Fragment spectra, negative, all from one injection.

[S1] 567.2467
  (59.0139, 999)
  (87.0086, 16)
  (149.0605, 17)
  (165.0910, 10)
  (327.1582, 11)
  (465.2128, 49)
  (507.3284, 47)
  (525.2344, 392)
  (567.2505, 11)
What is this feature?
C28H39O12-; most likely C28H40O12 as [M-H]-. No structure assigned. Collision energy 27.5.
Peaks: 567.2505 = C28H39O12- precursor; 525.2344 = C26H37O11-; 465.2128 = C24H33O9-; 59.0139 = C2H3O2-

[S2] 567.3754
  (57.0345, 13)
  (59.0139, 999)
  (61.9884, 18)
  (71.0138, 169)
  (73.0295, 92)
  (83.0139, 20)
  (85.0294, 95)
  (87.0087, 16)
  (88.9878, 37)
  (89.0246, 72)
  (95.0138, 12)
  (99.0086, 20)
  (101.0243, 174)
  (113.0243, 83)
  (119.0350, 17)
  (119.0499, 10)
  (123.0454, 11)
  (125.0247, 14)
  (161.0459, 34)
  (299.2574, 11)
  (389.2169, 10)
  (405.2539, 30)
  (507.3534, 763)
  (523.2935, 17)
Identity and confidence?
Tentative composition C28H55O11-. Collision energy 27.5.
Peaks: 507.3534 = C26H51O9-; 113.0243 = C5H5O3-; 101.0243 = C4H5O3-; 89.0246 = C3H5O3-; 85.0294 = C4H5O2-; 73.0295 = C3H5O2-; 71.0138 = C3H3O2-; 59.0139 = C2H3O2-

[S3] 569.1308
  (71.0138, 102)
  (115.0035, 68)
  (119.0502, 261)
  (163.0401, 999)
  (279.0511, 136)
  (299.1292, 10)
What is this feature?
Tentative composition C28H25O13-. Collision energy 27.5.
Peaks: 279.0511 = C13H11O7-; 163.0401 = C9H7O3-; 119.0502 = C8H7O-; 115.0035 = C4H3O4-; 71.0138 = C3H3O2-

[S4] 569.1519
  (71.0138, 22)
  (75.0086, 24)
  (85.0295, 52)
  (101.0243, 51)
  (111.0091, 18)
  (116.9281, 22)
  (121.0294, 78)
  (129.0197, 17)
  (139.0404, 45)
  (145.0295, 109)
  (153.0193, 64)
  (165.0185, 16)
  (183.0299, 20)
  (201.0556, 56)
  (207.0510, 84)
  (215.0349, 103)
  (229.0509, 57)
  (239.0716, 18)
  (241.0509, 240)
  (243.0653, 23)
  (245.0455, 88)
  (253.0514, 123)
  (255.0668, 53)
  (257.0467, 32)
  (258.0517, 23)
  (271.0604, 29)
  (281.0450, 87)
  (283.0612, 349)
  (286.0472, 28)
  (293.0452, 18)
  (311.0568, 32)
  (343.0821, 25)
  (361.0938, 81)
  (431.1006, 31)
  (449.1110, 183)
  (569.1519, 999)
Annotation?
C25H29O15-; most likely C25H30O15 as [M-H]-. No structure assigned. Collision energy 27.5.
Peaks: 569.1519 = C25H29O15- precursor; 361.0938 = C18H17O8-; 343.0821 = C18H15O7-; 311.0568 = C17H11O6-; 293.0452 = C17H9O5-; 283.0612 = C16H11O5-; 281.0450 = C16H9O5-; 257.0467 = C14H9O5-; 255.0668 = C15H11O4-; 253.0514 = C15H9O4-; 245.0455 = C13H9O5-; 241.0509 = C14H9O4-; 239.0716 = C15H11O3-; 229.0509 = C13H9O4-; 215.0349 = C12H7O4-; 207.0510 = C7H11O7-; 201.0556 = C12H9O3-; 183.0299 = C8H7O5-; 165.0185 = C8H5O4-; 153.0193 = C7H5O4-; 145.0295 = C9H5O2-; 139.0404 = C7H7O3-; 129.0197 = C5H5O4-; 121.0294 = C7H5O2-; 111.0091 = C5H3O3-; 101.0243 = C4H5O3-; 85.0295 = C4H5O2-; 75.0086 = C2H3O3-; 71.0138 = C3H3O2-

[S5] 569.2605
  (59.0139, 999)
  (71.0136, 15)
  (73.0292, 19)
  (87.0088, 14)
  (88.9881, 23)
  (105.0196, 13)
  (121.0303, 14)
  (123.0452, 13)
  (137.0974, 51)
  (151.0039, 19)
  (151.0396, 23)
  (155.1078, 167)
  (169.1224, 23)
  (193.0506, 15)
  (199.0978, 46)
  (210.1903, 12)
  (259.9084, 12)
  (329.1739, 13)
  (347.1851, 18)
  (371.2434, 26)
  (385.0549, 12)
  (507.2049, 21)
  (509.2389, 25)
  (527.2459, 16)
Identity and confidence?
C28H41O12-; most likely C28H42O12 as [M-H]-. No structure assigned. Collision energy 27.5.
Peaks: 199.0978 = C10H15O4-; 155.1078 = C9H15O2-; 137.0974 = C9H13O-; 59.0139 = C2H3O2-

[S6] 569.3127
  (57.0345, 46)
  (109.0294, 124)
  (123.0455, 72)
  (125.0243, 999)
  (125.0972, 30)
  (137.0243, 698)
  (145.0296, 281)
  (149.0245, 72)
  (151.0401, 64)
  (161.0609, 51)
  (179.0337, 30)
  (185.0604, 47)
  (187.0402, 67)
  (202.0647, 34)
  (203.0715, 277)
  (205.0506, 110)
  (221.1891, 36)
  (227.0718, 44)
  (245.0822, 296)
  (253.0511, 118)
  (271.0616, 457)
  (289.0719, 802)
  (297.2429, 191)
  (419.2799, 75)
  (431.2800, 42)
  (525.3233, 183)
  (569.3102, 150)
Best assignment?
Tentative composition C33H45O8-. Collision energy 27.5.
Peaks: 569.3102 = C33H45O8- precursor; 525.3233 = C32H45O6-; 431.2800 = C26H39O5-; 419.2799 = C25H39O5-; 297.2429 = C18H33O3-; 289.0719 = C15H13O6-; 271.0616 = C15H11O5-; 253.0511 = C15H9O4-; 245.0822 = C14H13O4-; 227.0718 = C14H11O3-; 205.0506 = C11H9O4-; 203.0715 = C12H11O3-; 187.0402 = C11H7O3-; 185.0604 = C12H9O2-; 161.0609 = C10H9O2-; 151.0401 = C8H7O3-; 149.0245 = C8H5O3-; 145.0296 = C9H5O2-; 137.0243 = C7H5O3-; 125.0243 = C6H5O3-; 123.0455 = C7H7O2-; 109.0294 = C6H5O2-; 57.0345 = C3H5O-

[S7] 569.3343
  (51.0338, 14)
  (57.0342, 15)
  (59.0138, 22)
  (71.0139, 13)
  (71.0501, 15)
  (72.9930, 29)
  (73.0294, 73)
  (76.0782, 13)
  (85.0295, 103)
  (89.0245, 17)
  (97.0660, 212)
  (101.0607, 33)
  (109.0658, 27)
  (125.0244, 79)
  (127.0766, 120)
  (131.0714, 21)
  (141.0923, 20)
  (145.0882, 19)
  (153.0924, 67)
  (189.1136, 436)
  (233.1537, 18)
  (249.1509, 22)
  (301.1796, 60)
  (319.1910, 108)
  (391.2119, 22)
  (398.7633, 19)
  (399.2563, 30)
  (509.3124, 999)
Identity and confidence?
Tentative composition C30H49O10-. Class: Steroids and steroid derivatives. Collision energy 27.5.
Peaks: 509.3124 = C28H45O8-; 319.1910 = C19H27O4-; 189.1136 = C9H17O4-; 153.0924 = C9H13O2-; 127.0766 = C7H11O2-; 125.0244 = C6H5O3-; 97.0660 = C6H9O-; 85.0295 = C4H5O2-; 73.0294 = C3H5O2-

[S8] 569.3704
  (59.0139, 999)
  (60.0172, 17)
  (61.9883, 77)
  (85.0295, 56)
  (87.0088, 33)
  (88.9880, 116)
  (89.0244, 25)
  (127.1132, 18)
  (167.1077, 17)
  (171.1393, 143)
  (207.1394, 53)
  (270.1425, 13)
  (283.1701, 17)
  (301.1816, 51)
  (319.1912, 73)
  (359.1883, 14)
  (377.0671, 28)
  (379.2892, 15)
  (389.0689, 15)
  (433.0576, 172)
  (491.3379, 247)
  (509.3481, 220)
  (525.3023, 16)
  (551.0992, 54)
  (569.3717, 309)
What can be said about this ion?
Tentative composition C31H53O9-. Collision energy 27.5.
Peaks: 569.3717 = C31H53O9- precursor; 509.3481 = C29H49O7-; 491.3379 = C29H47O6-; 319.1912 = C19H27O4-; 301.1816 = C19H25O3-; 207.1394 = C13H19O2-; 171.1393 = C10H19O2-; 88.9880 = C2HO4-; 85.0295 = C4H5O2-; 59.0139 = C2H3O2-

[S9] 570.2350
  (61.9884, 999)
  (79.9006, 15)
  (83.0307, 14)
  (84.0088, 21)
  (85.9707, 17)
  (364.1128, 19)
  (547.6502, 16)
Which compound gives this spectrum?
Unknown. Collision energy 27.5.

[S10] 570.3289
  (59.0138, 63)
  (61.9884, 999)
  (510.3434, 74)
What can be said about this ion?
Tentative composition C29H48NO10-. Collision energy 27.5.
Peaks: 59.0138 = C2H3O2-

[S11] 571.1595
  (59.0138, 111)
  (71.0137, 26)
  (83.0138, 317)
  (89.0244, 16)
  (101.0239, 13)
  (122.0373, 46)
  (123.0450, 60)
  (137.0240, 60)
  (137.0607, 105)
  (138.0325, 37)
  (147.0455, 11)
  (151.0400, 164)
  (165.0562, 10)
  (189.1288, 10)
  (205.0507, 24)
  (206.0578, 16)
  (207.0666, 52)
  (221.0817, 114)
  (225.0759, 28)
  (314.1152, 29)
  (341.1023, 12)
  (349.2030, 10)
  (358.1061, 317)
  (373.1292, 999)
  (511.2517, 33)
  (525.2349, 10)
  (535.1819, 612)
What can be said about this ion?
Tentative composition C26H32ClO12-. Collision energy 27.5.
Peaks: 535.1819 = C26H31O12-; 373.1292 = C20H21O7-; 358.1061 = C19H18O7-•; 221.0817 = C12H13O4-; 207.0666 = C11H11O4-; 151.0400 = C8H7O3-; 137.0607 = C8H9O2-; 137.0240 = C7H5O3-; 123.0450 = C7H7O2-; 83.0138 = C4H3O2-; 59.0138 = C2H3O2-

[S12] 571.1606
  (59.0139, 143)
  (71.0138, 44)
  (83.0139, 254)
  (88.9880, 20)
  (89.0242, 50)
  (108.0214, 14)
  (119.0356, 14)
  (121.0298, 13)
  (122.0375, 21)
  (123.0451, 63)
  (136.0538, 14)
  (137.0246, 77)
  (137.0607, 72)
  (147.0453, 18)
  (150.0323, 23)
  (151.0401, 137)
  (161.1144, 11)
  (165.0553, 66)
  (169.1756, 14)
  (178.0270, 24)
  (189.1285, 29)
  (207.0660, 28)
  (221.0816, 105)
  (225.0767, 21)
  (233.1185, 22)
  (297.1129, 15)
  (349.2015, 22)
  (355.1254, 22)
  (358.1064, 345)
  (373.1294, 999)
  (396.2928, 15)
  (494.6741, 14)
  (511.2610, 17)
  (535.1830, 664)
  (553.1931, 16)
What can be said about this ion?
Tentative composition C26H32ClO12-. Collision energy 27.5.
Peaks: 535.1830 = C26H31O12-; 373.1294 = C20H21O7-; 358.1064 = C19H18O7-•; 221.0816 = C12H13O4-; 165.0553 = C9H9O3-; 151.0401 = C8H7O3-; 137.0607 = C8H9O2-; 137.0246 = C7H5O3-; 123.0451 = C7H7O2-; 89.0242 = C3H5O3-; 83.0139 = C4H3O2-; 71.0138 = C3H3O2-; 59.0139 = C2H3O2-

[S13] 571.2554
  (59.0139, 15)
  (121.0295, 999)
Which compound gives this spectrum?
C31H39O10-; most likely C31H40O10 as [M-H]-. No structure assigned. Class: Prenol lipids. Collision energy 27.5.
Candidates for C31H40O10 [M-H]-, with the chance of each: 0.14 2-O-deacetylorthosiphol U, C=CC1(C)CC(O)C2C(O)(C1=O)C(OC(C)=O)CC1C(C)(C)C(OC(C)=O)C(O)C(OC(=O)c3ccccc3)C12C; 0.86 not listed
Peaks: 121.0295 = C7H5O2-

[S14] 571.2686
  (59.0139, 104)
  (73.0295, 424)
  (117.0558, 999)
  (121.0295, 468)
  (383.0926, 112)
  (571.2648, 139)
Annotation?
Tentative composition C29H44ClO9-. Collision energy 27.5.
Peaks: 571.2648 = C29H44ClO9- precursor; 121.0295 = C7H5O2-; 117.0558 = C5H9O3-; 73.0295 = C3H5O2-; 59.0139 = C2H3O2-

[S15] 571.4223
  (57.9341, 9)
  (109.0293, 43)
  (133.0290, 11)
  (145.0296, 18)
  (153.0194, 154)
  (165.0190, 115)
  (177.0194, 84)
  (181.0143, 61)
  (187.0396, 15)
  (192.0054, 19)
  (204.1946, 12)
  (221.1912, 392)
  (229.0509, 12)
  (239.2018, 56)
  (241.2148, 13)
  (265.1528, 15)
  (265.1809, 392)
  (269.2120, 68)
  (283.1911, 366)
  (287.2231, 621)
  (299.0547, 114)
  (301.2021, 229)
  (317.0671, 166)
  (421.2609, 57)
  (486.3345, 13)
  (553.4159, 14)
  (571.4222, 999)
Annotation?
Tentative composition C32H59O8-. Collision energy 27.5.
Peaks: 571.4222 = C32H59O8- precursor; 301.2021 = C16H29O5-; 287.2231 = C16H31O4-; 283.1911 = C16H27O4-; 269.2120 = C16H29O3-; 265.1809 = C16H25O3-; 239.2018 = C15H27O2-; 221.1912 = C15H25O-; 181.0143 = C8H5O5-; 177.0194 = C9H5O4-; 165.0190 = C8H5O4-; 153.0194 = C7H5O4-; 109.0293 = C6H5O2-

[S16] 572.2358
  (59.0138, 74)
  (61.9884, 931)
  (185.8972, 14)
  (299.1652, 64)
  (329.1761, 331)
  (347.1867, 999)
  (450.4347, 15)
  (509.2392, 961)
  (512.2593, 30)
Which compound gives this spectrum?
Candidate ion formulas, none certain: C26H38NO13- (91% of fragment height); C27H42NO8S2- (91% of fragment height). Under C26H38NO13-: assigned ions: 347.1867 C20H27O5-, 329.1761 C20H25O4-, 299.1652 C19H23O3-, 59.0138 C2H3O2-. Collision energy 27.5.

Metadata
Species named by the depositors: Taxus wallichiana var. chinensis
Acquired on: Q Exactive
Title: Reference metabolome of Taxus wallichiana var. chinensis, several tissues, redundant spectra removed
